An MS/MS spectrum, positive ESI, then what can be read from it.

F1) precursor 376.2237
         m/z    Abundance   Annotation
    376.2258          999  precursor
    243.1346          815 C11H19N2O4+
     86.0961          761    C5H12N+
    374.2253          457
    140.1069          421   C8H14NO+
    261.1624          414 C15H21N2O2+
    116.0724          409  C5H10NO2+
    120.0832          370    C8H10N+
    215.1405          329 C10H19N2O3+
    233.1701          317
    232.1198          253
    244.1376          247
    197.1339          204    C15H17+
    121.0854          181
    129.1035          176  C6H13N2O+
    239.1761          151 C13H23N2O2+
     84.0795          148    C5H10N+
    202.1227          146  C13H16NO+
    102.0560          143   C4H8NO2+
    141.1097          135
    246.1372          133
    160.0795          131
     84.0438          130    C4H6NO+
    245.1814          128
    262.1631          125
    263.1400          122 C14H19N2O3+
    234.1621          115 C13H20N3O+
    147.1167          113    C11H15+
    230.1222          113
    104.0563          112
    356.2203          108
    259.1190          107
    216.1417          105
    130.0836          104
    181.1291          102
    357.2131          100
ID: [M+H]+ of C20H29N3O4; a weak lead is Leu-Phe-Pro, CC(C)CC(N)C(=O)NC(Cc1ccccc1)C(=O)N1CCCC1C(=O)O or something close to it. Observed at 168 s.

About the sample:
Organism: Mus musculus
MS platform: maXis
Study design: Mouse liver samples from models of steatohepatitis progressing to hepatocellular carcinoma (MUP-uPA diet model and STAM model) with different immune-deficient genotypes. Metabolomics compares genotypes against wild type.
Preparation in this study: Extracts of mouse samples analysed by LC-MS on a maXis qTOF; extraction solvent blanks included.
Genotype: Cd8a knockout
Model: MUP-uPA
Project: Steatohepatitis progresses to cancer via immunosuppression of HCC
